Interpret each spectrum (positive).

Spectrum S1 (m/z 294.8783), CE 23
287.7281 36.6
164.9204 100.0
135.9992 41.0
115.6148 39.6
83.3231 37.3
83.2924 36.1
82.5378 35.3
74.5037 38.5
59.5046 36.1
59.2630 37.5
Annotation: Reads as inorganic or metal-containing ion. This scan alone may not settle the call. Elutes at 23.3 min.

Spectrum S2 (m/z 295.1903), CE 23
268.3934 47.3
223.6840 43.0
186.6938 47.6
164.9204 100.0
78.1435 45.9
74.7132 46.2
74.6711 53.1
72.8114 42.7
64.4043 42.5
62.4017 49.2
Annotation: Best ion formula, uncertain: C17H27O4+. This ion alone may not settle the call. Much of the strong signal is not assigned to this ion. The spectrum may be mixed. Elutes at 23.3 min.

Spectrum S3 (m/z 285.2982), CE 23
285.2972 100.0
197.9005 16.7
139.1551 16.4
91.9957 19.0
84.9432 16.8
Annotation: Best ion formula, uncertain: C18H38NO+. The selected precursor is its M+1 isotope peak. The spectrum may be mixed. Elutes at 23.4 min.

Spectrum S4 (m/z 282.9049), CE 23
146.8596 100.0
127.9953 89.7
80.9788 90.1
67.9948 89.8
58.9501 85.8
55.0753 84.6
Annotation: Reads as inorganic or metal-containing ion. This scan alone may not settle the call. Elutes at 23.5 min.

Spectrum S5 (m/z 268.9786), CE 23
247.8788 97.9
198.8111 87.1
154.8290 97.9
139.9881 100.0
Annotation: Reads as inorganic or metal-containing ion. Elutes at 23.5 min.

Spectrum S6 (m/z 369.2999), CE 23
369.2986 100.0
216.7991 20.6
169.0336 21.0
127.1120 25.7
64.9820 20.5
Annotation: Best ion formula, uncertain: C22H41O4+. The spectrum may be mixed. Elutes at 23.5 min.

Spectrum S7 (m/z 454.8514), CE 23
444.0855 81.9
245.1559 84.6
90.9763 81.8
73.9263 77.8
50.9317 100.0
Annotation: Reads as inorganic or metal-containing ion. Elutes at 23.6 min.

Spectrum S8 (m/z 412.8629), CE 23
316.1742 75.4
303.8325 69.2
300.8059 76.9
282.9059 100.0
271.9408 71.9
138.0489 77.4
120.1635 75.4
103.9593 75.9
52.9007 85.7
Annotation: Reads as inorganic or metal-containing ion. The spectrum may be mixed. Elutes at 23.6 min.

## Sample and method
Organism or sample type: Homo sapiens
Mass spectrometer: Thermo Orbitrap Exploris 240
This injection: strain: HFF-hTERT fibroblasts; time: 24 hours post infection; treatment: mock infection; material: cultured fibroblast cells; sample source: Primary human fibroblast cells (HFF)
Title: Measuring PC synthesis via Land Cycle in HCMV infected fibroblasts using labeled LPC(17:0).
